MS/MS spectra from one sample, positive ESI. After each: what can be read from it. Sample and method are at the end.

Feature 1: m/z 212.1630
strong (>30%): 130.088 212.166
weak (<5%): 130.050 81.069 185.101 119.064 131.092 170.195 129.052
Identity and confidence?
Tentative composition C12H22NO2+. This scan alone may not settle the call. Some main peaks are unassigned, so the spectrum may be mixed. Eluted at 581 s.

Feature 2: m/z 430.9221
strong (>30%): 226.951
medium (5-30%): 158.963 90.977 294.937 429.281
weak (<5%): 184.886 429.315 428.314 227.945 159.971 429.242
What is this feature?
Likely inorganic or metal-containing ion. (p = 0.80). Eluted at 583 s.

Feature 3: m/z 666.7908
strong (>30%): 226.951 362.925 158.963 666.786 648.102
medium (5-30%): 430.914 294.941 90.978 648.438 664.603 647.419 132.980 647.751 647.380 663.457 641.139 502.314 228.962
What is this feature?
Likely inorganic or metal-containing ion. (p = 0.80). Eluted at 590 s.

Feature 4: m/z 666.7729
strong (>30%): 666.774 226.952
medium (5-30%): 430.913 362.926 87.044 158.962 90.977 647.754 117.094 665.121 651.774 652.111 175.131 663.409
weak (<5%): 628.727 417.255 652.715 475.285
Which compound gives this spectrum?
Likely inorganic or metal-containing ion. (p = 0.80). Eluted at 598 s.

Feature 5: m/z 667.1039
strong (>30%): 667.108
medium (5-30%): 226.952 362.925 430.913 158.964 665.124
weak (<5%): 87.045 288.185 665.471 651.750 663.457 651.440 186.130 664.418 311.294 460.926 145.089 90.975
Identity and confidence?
Likely inorganic or metal-containing ion. (p = 0.80). Eluted at 602 s.

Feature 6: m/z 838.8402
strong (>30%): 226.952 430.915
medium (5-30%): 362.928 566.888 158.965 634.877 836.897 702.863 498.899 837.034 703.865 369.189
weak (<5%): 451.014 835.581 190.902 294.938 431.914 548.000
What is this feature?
Probably not a sample metabolite as such: salt cluster ion, C12H8O20F6Na11+. (p = 0.77). Eluted at 603 s.

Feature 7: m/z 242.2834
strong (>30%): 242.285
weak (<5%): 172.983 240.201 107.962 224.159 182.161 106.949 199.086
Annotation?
Tentative composition C16H36N+. Eluted at 605 s.

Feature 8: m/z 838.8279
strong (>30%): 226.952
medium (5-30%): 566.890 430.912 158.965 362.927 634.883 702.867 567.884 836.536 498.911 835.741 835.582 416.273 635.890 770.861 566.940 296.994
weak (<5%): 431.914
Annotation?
Probably not a sample metabolite as such: salt cluster ion, C9H16O25P2Na11+. (p = 0.66). Eluted at 607 s.

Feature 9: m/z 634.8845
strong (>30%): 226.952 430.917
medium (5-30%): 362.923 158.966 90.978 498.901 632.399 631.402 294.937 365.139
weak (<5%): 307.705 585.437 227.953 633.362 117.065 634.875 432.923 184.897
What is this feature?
Likely inorganic or metal-containing ion. (p = 0.80). Eluted at 607 s.

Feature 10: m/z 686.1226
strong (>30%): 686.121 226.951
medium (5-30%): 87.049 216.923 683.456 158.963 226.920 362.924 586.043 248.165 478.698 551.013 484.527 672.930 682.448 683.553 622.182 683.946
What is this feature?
Likely inorganic or metal-containing ion. (p = 0.65). Eluted at 608 s.

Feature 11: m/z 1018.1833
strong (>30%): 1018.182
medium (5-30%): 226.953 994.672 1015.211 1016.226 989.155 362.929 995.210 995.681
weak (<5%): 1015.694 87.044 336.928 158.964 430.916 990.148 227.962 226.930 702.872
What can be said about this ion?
Neutral losses: C2H4 to 990.148. Small ions: 87.044 C4H7O2+. Eluted at 609 s.

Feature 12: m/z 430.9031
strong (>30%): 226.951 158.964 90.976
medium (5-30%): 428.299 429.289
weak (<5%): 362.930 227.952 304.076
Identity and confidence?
Likely inorganic or metal-containing ion. (p = 0.80). Eluted at 610 s.

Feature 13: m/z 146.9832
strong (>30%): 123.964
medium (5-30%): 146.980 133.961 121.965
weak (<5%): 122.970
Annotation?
Likely inorganic or metal-containing ion. (p = 0.80). Eluted at 610 s.

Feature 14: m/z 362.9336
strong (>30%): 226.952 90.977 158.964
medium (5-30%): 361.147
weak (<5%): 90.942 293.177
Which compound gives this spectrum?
Probably not a sample metabolite as such: salt cluster ion, C2H9O10SNa6+. (p = 0.97). Eluted at 611 s.

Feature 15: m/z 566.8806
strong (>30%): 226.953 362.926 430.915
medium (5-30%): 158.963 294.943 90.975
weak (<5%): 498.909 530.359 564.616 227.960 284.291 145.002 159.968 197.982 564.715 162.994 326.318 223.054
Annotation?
Likely inorganic or metal-containing ion. (p = 0.80). Eluted at 611 s.

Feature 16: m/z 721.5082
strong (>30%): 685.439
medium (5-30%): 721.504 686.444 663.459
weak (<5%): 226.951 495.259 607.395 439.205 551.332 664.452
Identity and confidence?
Tentative composition C44H70N2O4P+. Another ion of the same compound would help confirm this. Some main peaks are unassigned, so the spectrum may be mixed. Eluted at 615 s.

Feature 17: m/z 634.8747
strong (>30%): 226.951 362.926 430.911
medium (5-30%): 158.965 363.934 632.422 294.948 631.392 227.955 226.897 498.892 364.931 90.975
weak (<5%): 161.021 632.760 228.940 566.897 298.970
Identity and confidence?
Likely inorganic or metal-containing ion. (p = 0.80). Eluted at 617 s.

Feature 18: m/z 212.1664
strong (>30%): 130.086 [C6H12NO2+ (loss of C6H10)] 212.164 [C12H22NO2+ precursor]
medium (5-30%): 131.091
weak (<5%): 128.141 134.111 193.097 130.042 170.189 131.960
Annotation?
Likely formula C12H21NO2 ([M+H]+, ion C12H22NO2+). (p = 0.83). Eluted at 618 s.

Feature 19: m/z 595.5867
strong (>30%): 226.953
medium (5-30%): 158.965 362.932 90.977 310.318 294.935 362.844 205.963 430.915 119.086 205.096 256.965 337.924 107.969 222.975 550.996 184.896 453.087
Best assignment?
Likely inorganic or metal-containing ion. (p = 0.65). Eluted at 628 s.

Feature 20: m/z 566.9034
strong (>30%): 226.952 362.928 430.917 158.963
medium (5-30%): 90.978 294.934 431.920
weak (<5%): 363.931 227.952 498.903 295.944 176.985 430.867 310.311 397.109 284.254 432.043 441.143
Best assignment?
Likely inorganic or metal-containing ion. (p = 0.80). Eluted at 634 s.

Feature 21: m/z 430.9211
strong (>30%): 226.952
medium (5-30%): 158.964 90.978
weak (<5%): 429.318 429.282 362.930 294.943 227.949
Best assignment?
Likely inorganic or metal-containing ion. (p = 0.80). Eluted at 639 s.

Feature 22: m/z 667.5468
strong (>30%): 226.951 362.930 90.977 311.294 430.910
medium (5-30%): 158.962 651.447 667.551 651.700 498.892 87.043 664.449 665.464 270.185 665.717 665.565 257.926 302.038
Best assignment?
Likely inorganic or metal-containing ion. (p = 0.65). Eluted at 641 s.

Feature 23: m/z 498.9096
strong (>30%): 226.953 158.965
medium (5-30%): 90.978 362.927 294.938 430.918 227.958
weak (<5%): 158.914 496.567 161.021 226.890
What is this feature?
Likely inorganic or metal-containing ion. (p = 0.80). Eluted at 642 s.

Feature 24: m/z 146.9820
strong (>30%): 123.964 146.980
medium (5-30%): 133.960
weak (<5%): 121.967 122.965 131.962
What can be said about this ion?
Likely inorganic or metal-containing ion. (p = 0.80). Eluted at 642 s.

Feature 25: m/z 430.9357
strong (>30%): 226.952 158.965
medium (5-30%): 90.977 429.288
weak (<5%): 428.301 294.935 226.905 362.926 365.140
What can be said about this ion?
Likely inorganic or metal-containing ion. (p = 0.80). Eluted at 644 s.

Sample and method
MS platform: maXis
Run type: pooled QC
Title: Danone fermentation study
Accession: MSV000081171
